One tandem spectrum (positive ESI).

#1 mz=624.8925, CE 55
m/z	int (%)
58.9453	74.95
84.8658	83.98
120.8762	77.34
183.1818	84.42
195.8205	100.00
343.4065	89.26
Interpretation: Reads as inorganic or metal-containing ion. RT 23.5 min.

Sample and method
Listed for the study as a whole: Human (Intestinal bacteria), Mouse (Intestinal bacteria), Bacteroides (B.fragilis and B.thetaiotaomicron)
Instrument: Thermo Q-Exactive HF
Preparation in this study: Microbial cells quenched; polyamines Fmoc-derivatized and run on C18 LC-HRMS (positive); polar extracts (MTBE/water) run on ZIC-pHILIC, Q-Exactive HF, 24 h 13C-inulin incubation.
Run details: material: microbial cells; method: Fmoc-derivatization-LC-HRMS; time: 24 h; treatment: 13C-labelled inulin tracer; sample source: mouse feces
Project: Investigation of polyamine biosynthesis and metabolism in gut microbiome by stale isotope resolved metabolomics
